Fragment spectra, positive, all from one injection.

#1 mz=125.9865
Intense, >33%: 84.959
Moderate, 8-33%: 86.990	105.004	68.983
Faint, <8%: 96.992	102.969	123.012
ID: Reads as metal adduct ion. It comes off at 0.2 min.

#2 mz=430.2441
Intense, >33%: 216.124 [C10H18NO4+]
Moderate, 8-33%: 159.065 [C7H11O4+ (*CCOC(=O)CCC(=O)OC)]	217.122 [C14H17O2+]	430.238
Faint, <8%: 115.041	123.116 [C9H15+]	242.142	160.067	176.089
ID: [M+H]+ of C21H35NO8, probably COC(=O)CCC(=O)OCCN1C(C)(C)CC(OC(=O)CCC(=O)OC)CC1(C)C. It comes off at 4.0 min.
Structure candidates for C21H35NO8 [M+H]+, most likely first: 78% COC(=O)CCC(=O)OCCN1C(C)(C)CC(OC(=O)CCC(=O)OC)CC1(C)C; 22% not listed

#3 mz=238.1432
Intense, >33%: 178.123 [C11H16NO+ (loss of C2H4O2)]
Moderate, 8-33%: 136.114	148.076 [C9H10NO+ (loss of C4H10O2)]	179.127	238.144 [C13H20NO3+ (precursor)]
Faint, <8%: 109.065 [C7H9O+]	108.081 [C7H10N+]	107.075	94.064 [C6H8N+]	119.086 [C9H11+]	149.081	150.126	106.063	137.096	91.052	84.958
ID: Ion C13H20NO3+, likely [M+H]+ of C13H19NO3; structure open. It comes off at 5.4 min.

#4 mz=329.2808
Intense, >33%: 84.081 [C5H10N+]	130.087 [C6H12NO2+]
Moderate, 8-33%: 147.112 [C6H15N2O2+]	266.248 [C17H32NO+ (loss of CH5NO2)]
Faint, <8%: 85.084	129.101 [C6H13N2O+]	109.100	95.085	131.090	267.248	81.069
ID: [M+H]+ of C18H36N2O3; a weak lead is Lauroyl Lysine, CCCCCCCCCCCC(=O)NCCCCC(N)C(=O)O or something close to it. It comes off at 5.6 min.
Structure candidates for C18H36N2O3 [M+H]+, most likely first: 64% Lauroyl Lysine, CCCCCCCCCCCC(=O)NCCCCC(N)C(=O)O; 10% Lys-C12:0, CCCCCCCCCCCC(=O)NC(CCCCN)C(=O)O; 26% not listed

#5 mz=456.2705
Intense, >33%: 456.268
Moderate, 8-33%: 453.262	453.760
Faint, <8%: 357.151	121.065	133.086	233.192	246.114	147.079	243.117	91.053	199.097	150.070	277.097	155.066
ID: No annotation. It comes off at 7.0 min.

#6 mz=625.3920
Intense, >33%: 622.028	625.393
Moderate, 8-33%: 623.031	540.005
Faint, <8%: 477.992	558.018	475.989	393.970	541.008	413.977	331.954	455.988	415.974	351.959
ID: Best ion formula, uncertain: C34H57O10+. The call may need more than this one scan. Some main peaks are unassigned, so the spectrum may be mixed. It comes off at 7.1 min.

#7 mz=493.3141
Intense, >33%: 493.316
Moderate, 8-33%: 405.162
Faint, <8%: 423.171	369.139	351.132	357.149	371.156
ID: Best ion formula, uncertain: C26H46NaO7+. This scan alone may not settle the call. It comes off at 7.1 min.

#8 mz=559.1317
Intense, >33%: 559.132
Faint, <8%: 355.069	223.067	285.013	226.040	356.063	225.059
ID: Reads as siloxane background ion. This scan alone may not settle the call. It comes off at 8.7 min.

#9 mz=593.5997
Intense, >33%: 310.311 [C20H40NO+]
Moderate, 8-33%: 311.316	327.337 [C20H43N2O+]	309.328
Faint, <8%: 593.595 [C38H77N2O2+ (precursor)]	328.341	282.279	338.347	312.317	284.816
ID: [M+H]+ of C38H76N2O2; probably CCCCCCCCCCCCCCCCCC(=O)NCCNC(=O)CCCCCCCCCCCCCCCCC or a near isomer. It comes off at 9.6 min.
Structure candidates for C38H76N2O2 [M+H]+, most likely first: 75% CCCCCCCCCCCCCCCCCC(=O)NCCNC(=O)CCCCCCCCCCCCCCCCC; 25% not listed

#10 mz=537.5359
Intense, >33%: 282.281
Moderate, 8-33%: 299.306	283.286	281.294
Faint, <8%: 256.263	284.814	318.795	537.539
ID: Composition C34H69N2O2+; not identified further. It comes off at 9.7 min.

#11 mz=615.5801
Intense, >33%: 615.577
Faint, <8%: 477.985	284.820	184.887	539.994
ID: Reads as inorganic or metal-containing ion. It comes off at 9.8 min.

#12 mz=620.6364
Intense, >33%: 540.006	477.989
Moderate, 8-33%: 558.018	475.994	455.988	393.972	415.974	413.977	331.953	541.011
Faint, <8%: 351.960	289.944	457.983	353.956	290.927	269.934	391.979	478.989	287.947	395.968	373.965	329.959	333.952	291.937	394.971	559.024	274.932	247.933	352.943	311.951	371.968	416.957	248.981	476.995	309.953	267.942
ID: Reads as inorganic or metal-containing ion. This scan alone may not settle the call. It comes off at 9.8 min.

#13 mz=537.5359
Intense, >33%: 282.280 [C18H36NO+]
Moderate, 8-33%: 283.285	281.297	299.305 [C18H39N2O+]	363.790	300.309	365.166
Faint, <8%: 309.105	318.790	408.791	253.041	284.290	256.265	336.802	537.531 [C34H69N2O2+ (precursor)]	499.274	426.800	381.802	343.810	363.167	82.946	307.800
ID: [M+H]+ of C34H68N2O2; a weak lead is N-[2-(hexadecanoylamino)ethyl]hexadecanamide, CCCCCCCCCCCCCCCC(=O)NCCNC(=O)CCCCCCCCCCCCCCC or something close to it. It comes off at 10.2 min.
Structure candidates for C34H68N2O2 [M+H]+, most likely first: 64% N-[2-(hexadecanoylamino)ethyl]hexadecanamide, CCCCCCCCCCCCCCCC(=O)NCCNC(=O)CCCCCCCCCCCCCCC; 36% not listed

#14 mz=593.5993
Intense, >33%: 310.311 [C20H40NO+]
Moderate, 8-33%: 327.339	311.311	309.326 [C20H41N2+]	328.342
Faint, <8%: 593.598 [C38H77N2O2+ (precursor)]	433.304	299.057	312.330
ID: Best ion formula, uncertain: C38H77N2O2+. The call may need more than this one scan. It comes off at 10.2 min.
Structure candidates for C38H76N2O2 [M+H]+, most likely first: 45% CCCCCCCCCCCCCCCCCC(=O)NCCNC(=O)CCCCCCCCCCCCCCCCC; 3% N-(2-aminoethyl)-N-octadecanoyloctadecanamide, CCCCCCCCCCCCCCCCCC(=O)N(CCN)C(=O)CCCCCCCCCCCCCCCCC; 52% not listed

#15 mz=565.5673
Intense, >33%: 282.280 [C18H36NO+]	310.311 [C20H40NO+]
Moderate, 8-33%: 299.306 [C18H39N2O+]	311.315	327.337 [C20H43N2O+]	283.283	281.296 [C18H37N2+]	309.327 [C20H41N2+]
Faint, <8%: 565.566 [C36H73N2O2+ (precursor)]	328.341	300.309	284.287	312.317
ID: [M+H]+ of C36H72N2O2; probably N-[2-(hexadecanoylamino)ethyl]octadecanamide, CCCCCCCCCCCCCCCCCC(=O)NCCNC(=O)CCCCCCCCCCCCCCC or a near isomer. It comes off at 10.4 min.
Structure candidates for C36H72N2O2 [M+H]+, most likely first: 73% N-[2-(hexadecanoylamino)ethyl]octadecanamide, CCCCCCCCCCCCCCCCCC(=O)NCCNC(=O)CCCCCCCCCCCCCCC; 27% not listed

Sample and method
Source given for the study: Acinonyx jubatus
Mass spectrometer: maXis
Study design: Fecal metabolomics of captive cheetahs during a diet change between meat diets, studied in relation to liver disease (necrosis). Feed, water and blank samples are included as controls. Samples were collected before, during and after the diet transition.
Method: C18 positive ESI maXis
Material: Irrigation water
Data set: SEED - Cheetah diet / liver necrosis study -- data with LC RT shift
